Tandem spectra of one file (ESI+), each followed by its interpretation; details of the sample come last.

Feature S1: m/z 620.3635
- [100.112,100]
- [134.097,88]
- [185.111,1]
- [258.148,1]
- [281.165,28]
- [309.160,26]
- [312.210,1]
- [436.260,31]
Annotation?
Low-mass fragments fit 134.097 C9H12N+, 100.112 C6H14N+. tR 9.2 min.

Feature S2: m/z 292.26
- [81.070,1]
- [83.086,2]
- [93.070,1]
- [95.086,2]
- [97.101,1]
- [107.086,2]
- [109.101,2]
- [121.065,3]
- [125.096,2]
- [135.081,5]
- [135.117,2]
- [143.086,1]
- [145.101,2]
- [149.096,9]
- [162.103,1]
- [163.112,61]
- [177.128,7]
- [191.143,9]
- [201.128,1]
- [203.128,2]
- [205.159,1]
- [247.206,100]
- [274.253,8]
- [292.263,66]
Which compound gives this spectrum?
No confident match or formula. tR 9.3 min.

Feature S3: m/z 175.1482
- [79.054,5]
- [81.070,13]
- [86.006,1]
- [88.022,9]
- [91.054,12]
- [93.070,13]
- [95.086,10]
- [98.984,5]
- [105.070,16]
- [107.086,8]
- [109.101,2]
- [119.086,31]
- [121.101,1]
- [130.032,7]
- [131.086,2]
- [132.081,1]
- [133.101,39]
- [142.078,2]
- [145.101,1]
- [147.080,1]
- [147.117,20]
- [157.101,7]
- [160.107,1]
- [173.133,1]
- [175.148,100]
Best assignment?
Low-mass fragments fit 147.117 C11H15+, 133.101 C10H13+, 131.086 C10H11+, 119.086 C9H11+, 107.086 C8H11+, 105.070 C8H9+, 95.086 C7H11+, 93.070 C7H9+, 91.054 C7H7+, 81.070 C6H9+, 79.054 C6H7+. tR 9.3 min.

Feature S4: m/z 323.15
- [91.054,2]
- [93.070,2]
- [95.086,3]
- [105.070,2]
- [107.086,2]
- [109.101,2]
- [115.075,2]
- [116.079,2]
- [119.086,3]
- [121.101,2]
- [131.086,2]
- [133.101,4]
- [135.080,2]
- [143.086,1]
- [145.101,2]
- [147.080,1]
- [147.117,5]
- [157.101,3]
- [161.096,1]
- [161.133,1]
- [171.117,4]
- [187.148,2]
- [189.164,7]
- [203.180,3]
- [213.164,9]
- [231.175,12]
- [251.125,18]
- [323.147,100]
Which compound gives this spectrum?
Low-mass fragments fit 171.117 C13H15+, 161.133 C12H17+, 157.101 C12H13+, 147.117 C11H15+, 145.101 C11H13+, 143.086 C11H11+, 135.080 C9H11O+, 133.101 C10H13+, 131.086 C10H11+, 121.101 C9H13+, 119.086 C9H11+, 115.075 C6H11O2+, 109.101 C8H13+, 107.086 C8H11+, 105.070 C8H9+, 95.086 C7H11+, 93.070 C7H9+, 91.054 C7H7+. tR 9.4 min.

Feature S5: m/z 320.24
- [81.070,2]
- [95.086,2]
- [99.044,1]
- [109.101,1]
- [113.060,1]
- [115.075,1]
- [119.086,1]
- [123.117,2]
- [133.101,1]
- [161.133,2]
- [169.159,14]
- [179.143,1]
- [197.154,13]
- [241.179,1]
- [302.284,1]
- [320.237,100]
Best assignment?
Low-mass fragments fit 161.133 C12H17+, 123.117 C9H15+, 115.075 C6H11O2+, 113.060 C6H9O2+, 109.101 C8H13+, 99.044 C5H7O2+, 95.086 C7H11+, 81.070 C6H9+. tR 9.4 min.

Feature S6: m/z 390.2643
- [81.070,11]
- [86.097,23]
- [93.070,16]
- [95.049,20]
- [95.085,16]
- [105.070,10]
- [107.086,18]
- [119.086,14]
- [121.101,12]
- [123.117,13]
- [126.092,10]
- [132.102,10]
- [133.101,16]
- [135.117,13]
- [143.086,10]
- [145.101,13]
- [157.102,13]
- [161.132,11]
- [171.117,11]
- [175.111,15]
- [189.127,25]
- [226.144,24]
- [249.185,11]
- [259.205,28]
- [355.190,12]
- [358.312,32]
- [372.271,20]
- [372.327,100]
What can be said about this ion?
Low-mass fragments fit 171.117 C13H15+, 161.132 C12H17+, 157.102 C12H13+, 145.101 C11H13+, 143.086 C11H11+, 135.117 C10H15+, 133.101 C10H13+, 132.102 C6H14NO2+, 126.092 C7H12NO+, 123.117 C9H15+, 121.101 C9H13+, 119.086 C9H11+, 107.086 C8H11+, 105.070 C8H9+, 95.085 C7H11+, 95.049 C6H7O+, 93.070 C7H9+, 86.097 C5H12N+, 81.070 C6H9+. tR 9.6 min.

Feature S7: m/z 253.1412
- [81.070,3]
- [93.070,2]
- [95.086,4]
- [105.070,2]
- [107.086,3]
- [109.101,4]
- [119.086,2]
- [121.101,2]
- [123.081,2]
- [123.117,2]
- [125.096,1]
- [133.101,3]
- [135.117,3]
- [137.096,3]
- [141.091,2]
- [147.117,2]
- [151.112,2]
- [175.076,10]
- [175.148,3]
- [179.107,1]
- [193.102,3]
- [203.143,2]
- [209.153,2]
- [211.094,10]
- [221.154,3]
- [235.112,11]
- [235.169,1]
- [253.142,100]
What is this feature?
Low-mass fragments fit 141.091 C8H13O2+, 125.096 C8H13O+, 123.117 C9H15+, 109.101 C8H13+, 95.086 C7H11+, 81.070 C6H9+. tR 9.8 min.

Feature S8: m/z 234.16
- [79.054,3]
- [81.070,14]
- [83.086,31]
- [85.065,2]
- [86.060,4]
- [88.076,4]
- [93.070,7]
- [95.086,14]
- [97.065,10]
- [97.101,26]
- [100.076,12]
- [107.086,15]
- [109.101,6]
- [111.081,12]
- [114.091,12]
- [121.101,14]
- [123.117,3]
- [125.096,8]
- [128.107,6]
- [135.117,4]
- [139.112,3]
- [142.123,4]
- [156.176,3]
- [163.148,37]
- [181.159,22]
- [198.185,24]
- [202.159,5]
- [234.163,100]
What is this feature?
Low-mass fragments fit 163.148 C12H19+, 142.123 C8H16NO+, 135.117 C10H15+, 128.107 C7H14NO+, 125.096 C8H13O+, 123.117 C9H15+, 121.101 C9H13+, 114.091 C6H12NO+, 111.081 C7H11O+, 109.101 C8H13+, 107.086 C8H11+, 100.076 C5H10NO+, 97.101 C7H13+, 97.065 C6H9O+, 95.086 C7H11+, 93.070 C7H9+, 88.076 C4H10NO+, 86.060 C4H8NO+, 85.065 C5H9O+, 83.086 C6H11+, 81.070 C6H9+, 79.054 C6H7+. tR 9.8 min.

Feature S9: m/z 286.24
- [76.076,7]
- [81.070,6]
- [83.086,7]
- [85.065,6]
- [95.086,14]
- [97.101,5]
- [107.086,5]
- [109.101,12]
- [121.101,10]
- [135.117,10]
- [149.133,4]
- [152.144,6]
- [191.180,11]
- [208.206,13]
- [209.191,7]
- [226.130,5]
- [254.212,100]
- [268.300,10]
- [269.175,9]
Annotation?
Low-mass fragments fit 152.144 C10H18N+, 85.065 C5H9O+, 83.086 C6H11+, 81.070 C6H9+, 76.076 C3H10NO+. tR 10.0 min.

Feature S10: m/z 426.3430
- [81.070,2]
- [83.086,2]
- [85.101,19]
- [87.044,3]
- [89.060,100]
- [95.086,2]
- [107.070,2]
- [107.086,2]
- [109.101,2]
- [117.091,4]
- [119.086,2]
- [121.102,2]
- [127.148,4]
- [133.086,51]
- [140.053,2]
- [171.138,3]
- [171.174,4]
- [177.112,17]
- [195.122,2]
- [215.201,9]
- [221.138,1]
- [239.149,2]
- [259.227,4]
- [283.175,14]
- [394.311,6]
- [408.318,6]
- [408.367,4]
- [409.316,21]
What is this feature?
Low-mass fragments fit 133.086 C6H13O3+, 89.060 C4H9O2+, 85.101 C6H13+. tR 10.0 min.

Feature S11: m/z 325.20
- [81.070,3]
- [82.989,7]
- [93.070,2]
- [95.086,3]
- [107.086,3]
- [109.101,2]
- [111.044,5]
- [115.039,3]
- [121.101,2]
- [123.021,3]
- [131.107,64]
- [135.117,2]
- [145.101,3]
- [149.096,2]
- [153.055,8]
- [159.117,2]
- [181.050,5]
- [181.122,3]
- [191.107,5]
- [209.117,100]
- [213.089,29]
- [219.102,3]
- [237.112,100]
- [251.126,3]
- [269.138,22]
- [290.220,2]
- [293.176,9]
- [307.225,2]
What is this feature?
Low-mass fragments fit 153.055 C8H9O3+, 131.107 C7H15O2+, 111.044 C6H7O2+. tR 10.1 min.

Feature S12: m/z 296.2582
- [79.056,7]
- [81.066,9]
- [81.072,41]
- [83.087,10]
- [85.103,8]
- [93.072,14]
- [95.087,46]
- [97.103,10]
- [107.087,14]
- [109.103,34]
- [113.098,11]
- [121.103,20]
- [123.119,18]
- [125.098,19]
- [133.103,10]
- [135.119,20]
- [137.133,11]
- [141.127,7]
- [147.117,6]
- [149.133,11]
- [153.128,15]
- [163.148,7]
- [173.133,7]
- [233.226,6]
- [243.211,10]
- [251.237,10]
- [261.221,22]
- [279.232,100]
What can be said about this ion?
Low-mass fragments fit 163.148 C12H19+, 153.128 C10H17O+, 149.133 C11H17+, 141.127 C9H17O+, 137.133 C10H17+. tR 10.2 min.

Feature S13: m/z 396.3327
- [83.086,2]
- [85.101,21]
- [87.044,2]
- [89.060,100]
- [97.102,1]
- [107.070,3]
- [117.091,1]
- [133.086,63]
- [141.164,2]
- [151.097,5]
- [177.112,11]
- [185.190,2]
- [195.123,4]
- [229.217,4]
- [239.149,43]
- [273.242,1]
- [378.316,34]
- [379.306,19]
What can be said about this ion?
Low-mass fragments fit 151.097 C6H15O4+, 133.086 C6H13O3+, 89.060 C4H9O2+, 85.101 C6H13+. tR 10.3 min.

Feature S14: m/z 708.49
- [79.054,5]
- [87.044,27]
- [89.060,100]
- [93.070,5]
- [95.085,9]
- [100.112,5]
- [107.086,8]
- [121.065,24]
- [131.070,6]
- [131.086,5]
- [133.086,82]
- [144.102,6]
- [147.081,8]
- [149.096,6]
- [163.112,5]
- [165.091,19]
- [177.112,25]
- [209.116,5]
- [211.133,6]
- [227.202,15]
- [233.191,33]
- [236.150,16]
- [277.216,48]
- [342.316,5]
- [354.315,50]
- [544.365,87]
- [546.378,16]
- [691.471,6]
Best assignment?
Low-mass fragments fit 165.091 C10H13O2+, 163.112 C11H15O+, 149.096 C10H13O+, 144.102 C7H14NO2+, 133.086 C6H13O3+, 131.086 C10H11+, 131.070 C6H11O3+, 121.065 C8H9O+, 107.086 C8H11+, 100.112 C6H14N+, 95.085 C7H11+, 89.060 C4H9O2+, 87.044 C4H7O2+. tR 10.4 min.

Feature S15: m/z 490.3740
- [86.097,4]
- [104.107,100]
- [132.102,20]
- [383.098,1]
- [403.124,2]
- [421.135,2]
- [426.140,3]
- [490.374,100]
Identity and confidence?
Low-mass fragments fit 132.102 C6H14NO2+, 104.107 C5H14NO+. tR 10.4 min.

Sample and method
Source given for the study: environmental samples
MS platform: Q Exactive
Run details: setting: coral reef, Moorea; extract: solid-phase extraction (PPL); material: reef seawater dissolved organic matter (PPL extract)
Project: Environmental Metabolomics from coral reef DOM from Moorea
